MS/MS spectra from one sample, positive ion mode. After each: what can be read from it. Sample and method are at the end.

dict(id=1, pepmass=649.5244, mz_array=[69.0695, 81.0696, 83.0853, 85.1012, 95.0855, 97.1010, 109.1012, 111.1168, 123.1168, 125.1327, 135.1169, 137.1326, 149.1323, 151.1485, 165.1635, 184.0738, 407.4258, 415.4306, 433.4409, 451.4514, 469.4621, 487.4726], intensity_array=[5.7, 19.7, 16.4, 2.1, 32.9, 27.1, 26.2, 15.6, 15.7, 5.3, 4.8, 8.2, 2.9, 4.0, 2.0, 3.1, 2.7, 14.4, 34.0, 15.4, 16.5, 100.0], label=["C5H9+", "C6H9+", "C6H11+", "", "C7H11+", "C7H13+", "C8H13+", "C8H15+", "C9H15+", "C9H17+", "C10H15+", "C10H17+", "", "", "", "", "", "", "", "C30H59O2+", "C30H61O3+", "C30H63O4+"])
ID: [M+H]+ of C36H72O9; a weak lead is 1-(O-glucopyranosyl)-(1,3R,27S,29R)-triacontanetetrol, CC(O)CC(O)CCCCCCCCCCCCCCCCCCCCCCCC(O)CCOC1OC(CO)C(O)C(O)C1O or something close to it. Class: Fatty Acyls. Retention time: 946 s.
Structure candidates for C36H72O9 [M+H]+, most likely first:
1-(O-glucopyranosyl)-(1,3R,27S,29R)-triacontanetetrol, CC(O)CC(O)CCCCCCCCCCCCCCCCCCCCCCCC(O)CCOC1OC(CO)C(O)C(O)C1O: 0.61
not listed: 0.39

dict(id=2, pepmass=649.5243, mz_array=[69.0696, 71.0853, 81.0696, 83.0854, 85.1011, 95.0854, 97.1011, 109.1011, 111.1168, 121.1013, 123.1168, 125.1326, 135.1173, 137.1328, 149.1324, 151.1483, 165.1638, 184.0743, 407.4254, 415.4307, 433.4405, 451.4518, 469.4617, 487.4720], intensity_array=[4.9, 2.1, 20.5, 16.5, 2.5, 33.3, 25.6, 24.8, 16.7, 5.6, 15.9, 5.6, 5.3, 7.9, 2.6, 3.9, 2.4, 3.6, 2.5, 13.9, 33.0, 15.8, 15.2, 100.0], label=["C5H9+", "", "C6H9+", "C6H11+", "", "C7H11+", "C7H13+", "C8H13+", "C8H15+", "C9H13+", "C9H15+", "C9H17+", "C10H15+", "C10H17+", "", "", "", "", "", "", "", "C30H59O2+", "C30H61O3+", "C30H63O4+"])
ID: [M+H]+ of C36H72O9; a weak lead is 1-(O-glucopyranosyl)-(1,3R,27S,29R)-triacontanetetrol, CC(O)CC(O)CCCCCCCCCCCCCCCCCCCCCCCC(O)CCOC1OC(CO)C(O)C(O)C1O or something close to it. Class: Fatty Acyls. Retention time: 949 s.
Structure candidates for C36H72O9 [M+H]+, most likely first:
1-(O-glucopyranosyl)-(1,3R,27S,29R)-triacontanetetrol, CC(O)CC(O)CCCCCCCCCCCCCCCCCCCCCCCC(O)CCOC1OC(CO)C(O)C(O)C1O: 0.33
not listed: 0.67

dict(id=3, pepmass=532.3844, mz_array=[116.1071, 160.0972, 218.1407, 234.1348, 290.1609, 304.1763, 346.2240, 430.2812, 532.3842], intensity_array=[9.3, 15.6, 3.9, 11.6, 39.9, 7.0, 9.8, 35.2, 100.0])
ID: Low-mass fragments fit 160.0972 C7H14NO3+, 116.1071 C6H14NO+. No formula scored well. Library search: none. Retention time: 952 s.

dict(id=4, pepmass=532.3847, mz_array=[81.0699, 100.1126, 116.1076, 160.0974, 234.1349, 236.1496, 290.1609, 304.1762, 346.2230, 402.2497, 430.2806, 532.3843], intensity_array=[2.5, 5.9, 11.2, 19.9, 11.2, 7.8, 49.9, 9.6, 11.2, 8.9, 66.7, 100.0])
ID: Low-mass fragments fit 116.1076 C6H14NO+, 100.1126 C6H14N+. No formula scored well. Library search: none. Retention time: 953 s.

dict(id=5, pepmass=649.5255, mz_array=[69.0695, 71.0855, 81.0698, 83.0855, 85.1011, 95.0856, 97.1012, 109.1013, 111.1169, 123.1168, 125.1329, 137.1330, 151.1481, 165.1642, 184.0736, 407.4261, 415.4303, 433.4414, 451.4518, 469.4621, 487.4723], intensity_array=[6.7, 2.1, 25.1, 22.8, 2.9, 41.4, 32.1, 30.6, 18.2, 17.3, 7.2, 9.7, 5.1, 2.5, 4.3, 2.4, 13.3, 32.9, 15.9, 14.8, 100.0], label=["C5H9+", "", "C6H9+", "C6H11+", "", "C7H11+", "C7H13+", "C8H13+", "C8H15+", "C9H15+", "C9H17+", "C10H17+", "C11H19+", "", "", "", "", "", "C30H59O2+", "C30H61O3+", "C30H63O4+"])
ID: [M+H]+ of C36H72O9; a weak lead is 1-(O-glucopyranosyl)-(1,3R,27S,29R)-triacontanetetrol, CC(O)CC(O)CCCCCCCCCCCCCCCCCCCCCCCC(O)CCOC1OC(CO)C(O)C(O)C1O or something close to it. Class: Fatty Acyls. Retention time: 961 s.
Structure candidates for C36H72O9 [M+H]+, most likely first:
1-(O-glucopyranosyl)-(1,3R,27S,29R)-triacontanetetrol, CC(O)CC(O)CCCCCCCCCCCCCCCCCCCCCCCC(O)CCOC1OC(CO)C(O)C(O)C1O: 0.61
not listed: 0.39

dict(id=6, pepmass=649.5258, mz_array=[69.0695, 81.0695, 83.0853, 85.1011, 95.0854, 97.1011, 109.1011, 111.1168, 123.1171, 125.1325, 135.1173, 137.1326, 151.1485, 165.1636, 184.0737, 407.4255, 415.4310, 433.4409, 451.4514, 469.4622, 487.4724], intensity_array=[8.6, 33.6, 27.9, 3.4, 51.7, 42.0, 41.5, 24.7, 23.8, 8.3, 7.4, 12.1, 5.3, 2.5, 4.7, 2.4, 16.4, 36.9, 16.3, 15.6, 100.0], label=["C5H9+", "C6H9+", "C6H11+", "", "C7H11+", "C7H13+", "C8H13+", "C8H15+", "C9H15+", "C9H17+", "C10H15+", "C10H17+", "C11H19+", "", "", "", "", "", "C30H59O2+", "C30H61O3+", "C30H63O4+"])
ID: [M+H]+ of C36H72O9; a weak lead is 1-(O-glucopyranosyl)-(1,3R,27S,29R)-triacontanetetrol, CC(O)CC(O)CCCCCCCCCCCCCCCCCCCCCCCC(O)CCOC1OC(CO)C(O)C(O)C1O or something close to it. Class: Fatty Acyls. Retention time: 962 s.
Structure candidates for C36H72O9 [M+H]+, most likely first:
1-(O-glucopyranosyl)-(1,3R,27S,29R)-triacontanetetrol, CC(O)CC(O)CCCCCCCCCCCCCCCCCCCCCCCC(O)CCOC1OC(CO)C(O)C(O)C1O: 0.61
not listed: 0.39

dict(id=7, pepmass=649.5247, mz_array=[69.0693, 81.0695, 83.0854, 85.1012, 95.0854, 97.1010, 109.1012, 111.1168, 121.1012, 123.1170, 135.1171, 137.1325, 151.1484, 165.1641, 184.0740, 407.4241, 415.4318, 433.4416, 451.4514, 469.4618, 487.4722], intensity_array=[9.2, 36.0, 29.5, 4.0, 55.1, 43.1, 41.3, 25.5, 7.6, 24.6, 9.0, 13.4, 7.3, 3.2, 5.4, 2.9, 17.4, 34.7, 16.8, 16.0, 100.0], label=["C5H9+", "C6H9+", "C6H11+", "", "C7H11+", "C7H13+", "C8H13+", "C8H15+", "C9H13+", "C9H15+", "C10H15+", "C10H17+", "C11H19+", "", "", "", "", "", "C30H59O2+", "C30H61O3+", "C30H63O4+"])
ID: [M+H]+ of C36H72O9; a weak lead is 1-(O-glucopyranosyl)-(1,3R,27S,29R)-triacontanetetrol, CC(O)CC(O)CCCCCCCCCCCCCCCCCCCCCCCC(O)CCOC1OC(CO)C(O)C(O)C1O or something close to it. Class: Fatty Acyls. Retention time: 964 s.
Structure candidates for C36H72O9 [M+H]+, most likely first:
1-(O-glucopyranosyl)-(1,3R,27S,29R)-triacontanetetrol, CC(O)CC(O)CCCCCCCCCCCCCCCCCCCCCCCC(O)CCOC1OC(CO)C(O)C(O)C1O: 0.33
not listed: 0.67

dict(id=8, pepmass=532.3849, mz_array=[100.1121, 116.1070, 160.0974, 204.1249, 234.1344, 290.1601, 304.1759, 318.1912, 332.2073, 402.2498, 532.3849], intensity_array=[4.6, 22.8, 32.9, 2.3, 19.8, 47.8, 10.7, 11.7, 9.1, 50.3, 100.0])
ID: Low-mass fragments fit 116.1070 C6H14NO+, 100.1121 C6H14N+. No formula scored well. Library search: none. Retention time: 966 s.

dict(id=9, pepmass=663.5404, mz_array=[69.0696, 81.0697, 95.0856, 97.1011, 109.1012, 123.1166, 141.0546, 184.0740, 433.4413, 469.4615, 487.4723, 663.5413], intensity_array=[5.4, 16.1, 30.7, 25.4, 26.2, 15.0, 8.6, 10.4, 24.9, 12.7, 100.0, 6.0], label=["C5H9+", "C6H9+", "C7H11+", "C7H13+", "C8H13+", "C9H15+", "C7H9O3+", "", "", "C30H61O3+", "C30H63O4+", "C37H75O9+ (precursor)"])
ID: C37H75O9+; most likely C37H74O9 as [M+H]+. No structure assigned. Retention time: 970 s.

dict(id=10, pepmass=663.5417, mz_array=[67.0549, 81.0696, 95.0857, 97.1009, 109.1011, 111.1168, 123.1166, 137.1332, 141.0546, 151.1485, 184.0741, 433.4413, 451.4529, 469.4610, 487.4724, 663.5412], intensity_array=[3.7, 22.4, 34.4, 26.0, 27.1, 18.3, 17.9, 7.0, 10.0, 4.3, 13.9, 22.2, 11.4, 11.8, 100.0, 7.3], label=["", "C6H9+", "C7H11+", "C7H13+", "C8H13+", "C8H15+", "C9H15+", "", "C7H9O3+", "C11H19+", "", "", "", "C30H61O3+", "C30H63O4+", "C37H75O9+ (precursor)"])
ID: C37H75O9+; most likely C37H74O9 as [M+H]+. No structure assigned. Retention time: 971 s.

dict(id=11, pepmass=605.2411, mz_array=[95.0856, 484.2256, 485.2306, 500.2210, 529.2246, 603.2225, 605.2386], intensity_array=[2.5, 3.5, 4.9, 26.0, 15.2, 16.1, 100.0], label=["C7H11+", "C34H30NO2+", "", "C34H30NO3+", "C33H29N4O3+", "", "C35H33N4O6+ (precursor)"])
ID: C35H33N4O6+; most likely C35H32N4O6 as [M+H]+. No structure assigned. Class: Tetrapyrroles and derivatives. This scan alone may not settle the call. Retention time: 972 s.
Structure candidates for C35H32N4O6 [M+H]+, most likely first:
C=Cc1c(C)c2cc3nc(c4c5[nH]c(cc6nc(cc1[nH]2)C(C)=C6CC)c(C)c5C(=O)C4(O)C(=O)OC)C(C=CC(=O)O)=C3C: 0.27
not listed: 0.73

dict(id=12, pepmass=605.2387, mz_array=[95.0854, 485.2330, 500.2207, 529.2241, 531.2379, 559.2343, 603.2223, 605.2392], intensity_array=[2.6, 5.4, 29.3, 20.7, 6.6, 6.8, 19.9, 100.0], label=["C7H11+", "", "C34H30NO3+", "C33H29N4O3+", "C33H31N4O3+", "C34H31N4O4+", "", "C35H33N4O6+ (precursor)"])
ID: C35H33N4O6+; most likely C35H32N4O6 as [M+H]+. No structure assigned. Class: Tetrapyrroles and derivatives. This scan alone may not settle the call. Retention time: 972 s.
Structure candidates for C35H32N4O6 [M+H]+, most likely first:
C=Cc1c(C)c2cc3nc(c4c5[nH]c(cc6nc(cc1[nH]2)C(C)=C6CC)c(C)c5C(=O)C4(O)C(=O)OC)C(C=CC(=O)O)=C3C: 0.27
not listed: 0.73

dict(id=13, pepmass=649.5236, mz_array=[69.0697, 81.0696, 83.0852, 85.1011, 95.0852, 97.1009, 109.1011, 111.1167, 123.1169, 125.1325, 137.1323, 151.1481, 165.1637, 184.0730, 407.4252, 415.4304, 433.4409, 451.4507, 469.4619, 487.4726], intensity_array=[8.3, 33.1, 27.6, 4.1, 49.8, 43.4, 38.5, 25.7, 23.9, 9.4, 12.7, 6.1, 3.0, 3.9, 2.3, 15.2, 36.6, 16.1, 15.7, 100.0], label=["C5H9+", "C6H9+", "C6H11+", "C6H13+", "C7H11+", "C7H13+", "C8H13+", "C8H15+", "C9H15+", "C9H17+", "C10H17+", "C11H19+", "", "", "", "", "", "C30H59O2+", "C30H61O3+", "C30H63O4+"])
ID: [M+H]+ of C36H72O9; a weak lead is 1-(O-glucopyranosyl)-(1,3R,27S,29R)-triacontanetetrol, CC(O)CC(O)CCCCCCCCCCCCCCCCCCCCCCCC(O)CCOC1OC(CO)C(O)C(O)C1O or something close to it. Class: Fatty Acyls. Retention time: 976 s.
Structure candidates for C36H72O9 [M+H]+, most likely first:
1-(O-glucopyranosyl)-(1,3R,27S,29R)-triacontanetetrol, CC(O)CC(O)CCCCCCCCCCCCCCCCCCCCCCCC(O)CCOC1OC(CO)C(O)C(O)C1O: 0.33
not listed: 0.67

dict(id=14, pepmass=605.2400, mz_array=[97.1008, 407.4245, 486.2077, 500.2213, 527.2069, 529.2225, 603.2233, 605.2382], intensity_array=[4.0, 3.6, 3.4, 30.1, 11.0, 22.0, 56.2, 100.0], label=["C7H13+", "", "C33H28NO3+", "C34H30NO3+", "C33H27N4O3+", "C33H29N4O3+", "", "C35H33N4O6+ (precursor)"])
ID: C35H33N4O6+; most likely C35H32N4O6 as [M+H]+. No structure assigned. Class: Tetrapyrroles and derivatives. Retention time: 978 s.
Structure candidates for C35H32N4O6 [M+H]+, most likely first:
C=Cc1c(C)c2cc3nc(c4c5[nH]c(cc6nc(cc1[nH]2)C(C)=C6CC)c(C)c5C(=O)C4(O)C(=O)OC)C(C=CC(=O)O)=C3C: 0.30
not listed: 0.70

dict(id=15, pepmass=649.5256, mz_array=[69.0694, 81.0695, 83.0853, 85.1008, 95.0853, 97.1010, 109.1011, 111.1167, 121.1013, 123.1167, 125.1324, 137.1323, 151.1487, 165.1639, 184.0734, 407.4272, 415.4304, 433.4407, 451.4508, 469.4613, 487.4717], intensity_array=[8.0, 32.3, 24.7, 4.0, 45.6, 39.9, 37.6, 21.6, 6.0, 19.8, 8.5, 12.1, 5.1, 3.2, 3.4, 2.7, 15.4, 35.4, 15.4, 15.8, 100.0], label=["C5H9+", "C6H9+", "C6H11+", "C6H13+", "C7H11+", "C7H13+", "C8H13+", "C8H15+", "C9H13+", "C9H15+", "C9H17+", "C10H17+", "C11H19+", "", "", "", "", "", "C30H59O2+", "C30H61O3+", "C30H63O4+"])
ID: [M+H]+ of C36H72O9; a weak lead is 1-(O-glucopyranosyl)-(1,3R,27S,29R)-triacontanetetrol, CC(O)CC(O)CCCCCCCCCCCCCCCCCCCCCCCC(O)CCOC1OC(CO)C(O)C(O)C1O or something close to it. Class: Fatty Acyls. Retention time: 979 s.
Structure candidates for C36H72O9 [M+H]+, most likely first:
1-(O-glucopyranosyl)-(1,3R,27S,29R)-triacontanetetrol, CC(O)CC(O)CCCCCCCCCCCCCCCCCCCCCCCC(O)CCOC1OC(CO)C(O)C(O)C1O: 0.61
not listed: 0.39

dict(id=16, pepmass=663.5400, mz_array=[67.0539, 69.0696, 81.0695, 83.0853, 85.0281, 85.1011, 95.0854, 97.1011, 109.1013, 111.1168, 121.1011, 123.1168, 125.1325, 137.1325, 141.0547, 151.1479, 159.0646, 165.1641, 184.0730, 415.4311, 433.4417, 451.4517, 469.4617, 487.4720, 663.5397], intensity_array=[4.5, 6.2, 23.2, 20.4, 7.1, 2.6, 39.8, 32.0, 30.4, 19.5, 5.1, 18.4, 7.3, 9.2, 10.1, 5.0, 4.3, 2.4, 3.5, 12.3, 27.0, 12.4, 12.6, 100.0, 5.0], label=["C5H7+", "C5H9+", "C6H9+", "C6H11+", "C4H5O2+", "", "C7H11+", "C7H13+", "C8H13+", "C8H15+", "C9H13+", "C9H15+", "C9H17+", "C10H17+", "C7H9O3+", "C11H19+", "C7H11O4+", "", "", "", "", "C30H59O2+", "C30H61O3+", "C30H63O4+", "C37H75O9+ (precursor)"])
ID: C37H75O9+; most likely C37H74O9 as [M+H]+. No structure assigned. Retention time: 983 s.

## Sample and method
Organism or sample type: Dichothrix
Acquired on: impact II
Preparation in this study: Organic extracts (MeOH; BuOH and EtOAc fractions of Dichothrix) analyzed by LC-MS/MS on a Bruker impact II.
Extract: butanol
Study: Sea Urchin Feeding studies
Repository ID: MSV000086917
